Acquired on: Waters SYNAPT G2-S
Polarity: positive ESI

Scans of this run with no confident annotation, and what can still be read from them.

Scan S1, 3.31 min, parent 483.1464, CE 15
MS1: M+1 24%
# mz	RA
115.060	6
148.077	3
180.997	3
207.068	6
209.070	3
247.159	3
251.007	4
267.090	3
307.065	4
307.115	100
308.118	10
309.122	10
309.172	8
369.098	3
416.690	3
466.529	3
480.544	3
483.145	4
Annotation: Losses from the precursor: C6H8O6 to 307.115. Tentative composition C20H28NaO12+. A better scan would help confirm this.

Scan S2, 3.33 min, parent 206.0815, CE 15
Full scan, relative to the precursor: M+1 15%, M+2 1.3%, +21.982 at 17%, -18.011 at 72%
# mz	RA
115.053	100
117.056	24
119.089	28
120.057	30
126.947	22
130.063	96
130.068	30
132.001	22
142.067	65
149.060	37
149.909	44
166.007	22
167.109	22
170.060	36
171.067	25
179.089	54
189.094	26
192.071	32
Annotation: Losses from the precursor: 2 H2O to 170.060, CH2O2 + H2O to 142.067. Assigned ions: 170.060 C11H8NO+, 149.060 C9H9O2+, 115.053 C9H7+. Tentative composition C11H12NO3+. Much of the strong signal is not assigned to this ion.

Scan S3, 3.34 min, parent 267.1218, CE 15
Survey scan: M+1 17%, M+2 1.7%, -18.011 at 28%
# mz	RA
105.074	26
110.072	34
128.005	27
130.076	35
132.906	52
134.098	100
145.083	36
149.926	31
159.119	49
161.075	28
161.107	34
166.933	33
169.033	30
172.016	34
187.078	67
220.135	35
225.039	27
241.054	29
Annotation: Tentative composition C14H19O5+. A better scan would help confirm this. Much of the strong signal is not assigned to this ion.

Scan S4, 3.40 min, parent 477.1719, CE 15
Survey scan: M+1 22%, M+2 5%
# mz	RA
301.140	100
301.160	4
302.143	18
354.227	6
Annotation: Losses from the precursor: C6H8O6 to 301.140. [M+Na]+ of C22H30O10; a weak lead is alpha-CEHC glucuronide, Cc1c(C)c2c(c(C)c1OC1OC(C(=O)O)C(O)C(O)C1O)CCC(C)(CCC(=O)O)O2 or something close to it.
Possible structures for C22H30O10 [M+Na]+ (probability): alpha-CEHC glucuronide, Cc1c(C)c2c(c(C)c1OC1OC(C(=O)O)C(O)C(O)C1O)CCC(C)(CCC(=O)O)O2 16% | other 84%

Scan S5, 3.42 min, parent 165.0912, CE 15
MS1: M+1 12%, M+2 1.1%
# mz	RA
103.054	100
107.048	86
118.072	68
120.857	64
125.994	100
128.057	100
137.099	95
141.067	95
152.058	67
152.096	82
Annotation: Tentative composition C10H13O2+. Much of the strong signal is not assigned to this ion.

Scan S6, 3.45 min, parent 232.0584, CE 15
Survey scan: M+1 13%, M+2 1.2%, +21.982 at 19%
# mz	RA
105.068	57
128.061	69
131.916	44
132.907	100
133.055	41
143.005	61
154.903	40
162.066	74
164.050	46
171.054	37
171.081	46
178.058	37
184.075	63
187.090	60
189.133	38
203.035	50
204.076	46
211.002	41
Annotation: Formula: undetermined. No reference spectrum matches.

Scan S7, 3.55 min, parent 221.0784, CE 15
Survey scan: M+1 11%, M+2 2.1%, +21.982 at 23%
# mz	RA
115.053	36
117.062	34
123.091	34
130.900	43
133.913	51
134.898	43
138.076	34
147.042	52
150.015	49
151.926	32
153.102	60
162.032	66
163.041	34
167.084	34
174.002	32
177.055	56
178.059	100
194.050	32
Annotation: Tentative composition C10H14NaO4+. This ion alone may not settle the call. Much of the strong signal is not assigned to this ion.

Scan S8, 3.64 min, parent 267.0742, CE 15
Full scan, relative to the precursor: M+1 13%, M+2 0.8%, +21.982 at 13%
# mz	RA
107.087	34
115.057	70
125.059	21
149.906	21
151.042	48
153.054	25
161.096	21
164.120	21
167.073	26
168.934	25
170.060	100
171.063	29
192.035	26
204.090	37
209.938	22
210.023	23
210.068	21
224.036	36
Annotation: Tentative composition C13H12N2NaO3+. A better scan would help confirm this. Much of the strong signal is not assigned to this ion.

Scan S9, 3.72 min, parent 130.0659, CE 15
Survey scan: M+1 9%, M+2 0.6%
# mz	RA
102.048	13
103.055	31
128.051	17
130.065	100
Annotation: Losses from the precursor: HCN to 103.055. Composition C9H8N+; not identified further. A better scan would help confirm this.

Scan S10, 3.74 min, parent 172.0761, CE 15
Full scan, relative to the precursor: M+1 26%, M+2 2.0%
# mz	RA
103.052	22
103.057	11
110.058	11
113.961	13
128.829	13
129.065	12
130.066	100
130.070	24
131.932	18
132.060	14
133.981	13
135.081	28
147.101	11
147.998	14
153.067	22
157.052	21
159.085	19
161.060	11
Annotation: Losses from the precursor: C2H2O to 130.066. Composition C11H10NO+; not identified further. A better scan would help confirm this. Much of the strong signal is not assigned to this ion.

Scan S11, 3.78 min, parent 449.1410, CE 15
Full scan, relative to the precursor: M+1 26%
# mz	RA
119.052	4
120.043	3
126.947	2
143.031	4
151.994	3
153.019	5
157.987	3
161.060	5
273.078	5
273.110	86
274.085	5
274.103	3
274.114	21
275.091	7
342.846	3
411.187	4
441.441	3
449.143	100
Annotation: Losses from the precursor: C6H8O6 to 273.110. C20H26NaO10+; most likely C20H26O10 as [M+Na]+. No structure assigned. A better scan would help confirm this.

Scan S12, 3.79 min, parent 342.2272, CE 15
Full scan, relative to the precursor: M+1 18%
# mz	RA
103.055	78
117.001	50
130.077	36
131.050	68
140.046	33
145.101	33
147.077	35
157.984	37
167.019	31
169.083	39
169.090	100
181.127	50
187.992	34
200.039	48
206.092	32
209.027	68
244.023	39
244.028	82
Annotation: Tentative composition C18H32NO5+. A better scan would help confirm this. Much of the strong signal is not assigned to this ion.

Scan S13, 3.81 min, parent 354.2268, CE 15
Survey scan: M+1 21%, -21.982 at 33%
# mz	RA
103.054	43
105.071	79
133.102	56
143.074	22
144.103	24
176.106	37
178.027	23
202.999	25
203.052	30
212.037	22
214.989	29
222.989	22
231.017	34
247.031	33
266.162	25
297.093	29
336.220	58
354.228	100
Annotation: Peaks explained: 336.220 C19H30NO4+, 176.106 C11H14NO+, 144.103 C7H14NO2+, 133.102 C10H13+, 105.071 C8H9+, 103.054 C8H7+. Tentative composition C19H32NO5+. Much of the strong signal is not assigned to this ion.

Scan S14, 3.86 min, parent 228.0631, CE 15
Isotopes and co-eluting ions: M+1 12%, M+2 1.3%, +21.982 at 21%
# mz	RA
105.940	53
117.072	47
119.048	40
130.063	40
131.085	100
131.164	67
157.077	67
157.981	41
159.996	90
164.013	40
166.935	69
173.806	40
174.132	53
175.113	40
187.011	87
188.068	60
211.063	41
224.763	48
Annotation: Formula: undetermined. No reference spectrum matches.

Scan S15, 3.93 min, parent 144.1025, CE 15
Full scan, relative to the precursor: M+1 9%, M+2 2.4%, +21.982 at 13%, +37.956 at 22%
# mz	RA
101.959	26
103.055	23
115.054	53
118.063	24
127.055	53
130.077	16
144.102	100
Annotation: Tentative composition C7H14NO2+. A better scan would help confirm this. Much of the strong signal is not assigned to this ion.

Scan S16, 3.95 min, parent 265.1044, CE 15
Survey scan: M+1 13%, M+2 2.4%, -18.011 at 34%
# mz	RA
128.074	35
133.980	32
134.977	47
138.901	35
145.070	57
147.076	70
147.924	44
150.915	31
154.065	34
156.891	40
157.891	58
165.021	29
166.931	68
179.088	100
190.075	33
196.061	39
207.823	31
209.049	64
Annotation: By mass alone: 147.076 C5H11N2O3+. Formula: undetermined. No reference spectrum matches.

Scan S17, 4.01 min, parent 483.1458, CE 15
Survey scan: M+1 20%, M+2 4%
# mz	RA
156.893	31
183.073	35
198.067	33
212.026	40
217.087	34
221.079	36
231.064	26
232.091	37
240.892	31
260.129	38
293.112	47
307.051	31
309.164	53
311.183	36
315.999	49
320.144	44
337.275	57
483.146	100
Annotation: Tentative composition C20H28NaO12+. A better scan would help confirm this.

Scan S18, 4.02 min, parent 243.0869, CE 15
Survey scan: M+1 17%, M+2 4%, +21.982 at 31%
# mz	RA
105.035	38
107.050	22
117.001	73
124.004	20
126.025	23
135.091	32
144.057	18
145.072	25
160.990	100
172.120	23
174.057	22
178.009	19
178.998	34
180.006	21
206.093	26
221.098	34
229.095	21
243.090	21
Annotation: Composition C12H11N4O2+; not identified further. A better scan would help confirm this. Much of the strong signal is not assigned to this ion.

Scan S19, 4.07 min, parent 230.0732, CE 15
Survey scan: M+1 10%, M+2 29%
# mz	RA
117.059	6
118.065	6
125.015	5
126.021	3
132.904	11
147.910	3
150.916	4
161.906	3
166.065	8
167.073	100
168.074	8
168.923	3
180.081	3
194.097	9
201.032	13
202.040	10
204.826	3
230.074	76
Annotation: Tentative composition C14H13ClN+. The call may need more than this one scan.
Possible structures for C14H14ClNO [M+H-H2O]+ (probability): 3-(4-chlorophenyl)-3-pyridin-2-ylpropan-1-ol, OCCC(c1ccc(Cl)cc1)c1ccccn1 13% | other 87%

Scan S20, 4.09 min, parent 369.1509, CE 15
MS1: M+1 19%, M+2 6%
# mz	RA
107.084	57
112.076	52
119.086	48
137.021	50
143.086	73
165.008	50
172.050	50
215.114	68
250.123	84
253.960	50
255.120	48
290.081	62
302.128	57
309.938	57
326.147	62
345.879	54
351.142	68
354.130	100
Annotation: Losses from the precursor: H2O to 351.142. Tentative composition C16H26NaO8+. A better scan would help confirm this. Much of the strong signal is not assigned to this ion.

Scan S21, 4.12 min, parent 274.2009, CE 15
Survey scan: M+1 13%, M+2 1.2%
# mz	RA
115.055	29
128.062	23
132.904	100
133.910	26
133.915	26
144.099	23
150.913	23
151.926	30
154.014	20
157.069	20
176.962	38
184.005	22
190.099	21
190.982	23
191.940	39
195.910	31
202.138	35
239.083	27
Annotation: Formula: undetermined. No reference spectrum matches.

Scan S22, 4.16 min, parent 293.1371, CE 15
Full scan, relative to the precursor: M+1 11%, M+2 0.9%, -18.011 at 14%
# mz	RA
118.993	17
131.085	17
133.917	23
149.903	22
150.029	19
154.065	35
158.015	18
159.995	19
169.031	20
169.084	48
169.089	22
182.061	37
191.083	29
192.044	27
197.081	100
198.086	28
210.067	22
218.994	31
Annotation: Losses from the precursor: C6H10O5 to 131.085. Tentative composition C16H21O5+. A better scan would help confirm this. Much of the strong signal is not assigned to this ion.

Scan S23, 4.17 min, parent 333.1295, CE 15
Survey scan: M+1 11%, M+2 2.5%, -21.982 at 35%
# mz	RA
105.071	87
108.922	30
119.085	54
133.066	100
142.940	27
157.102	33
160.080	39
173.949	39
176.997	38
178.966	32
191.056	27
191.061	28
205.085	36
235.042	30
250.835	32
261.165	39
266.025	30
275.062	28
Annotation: Composition C16H22NaO6+; not identified further. This ion alone may not settle the call. Much of the strong signal is not assigned to this ion.

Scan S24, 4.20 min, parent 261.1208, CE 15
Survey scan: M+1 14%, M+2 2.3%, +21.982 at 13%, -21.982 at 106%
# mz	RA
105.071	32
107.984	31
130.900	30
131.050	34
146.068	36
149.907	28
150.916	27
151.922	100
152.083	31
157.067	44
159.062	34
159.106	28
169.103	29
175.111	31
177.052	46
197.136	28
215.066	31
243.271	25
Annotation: Tentative composition C12H18N2NaO3+. This ion alone may not settle the call. Much of the strong signal is not assigned to this ion.

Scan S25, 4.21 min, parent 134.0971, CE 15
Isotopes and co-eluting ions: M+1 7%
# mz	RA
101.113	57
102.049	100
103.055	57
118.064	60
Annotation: Losses from the precursor: CH5N to 103.055. Composition C9H12N+; not identified further. A better scan would help confirm this.
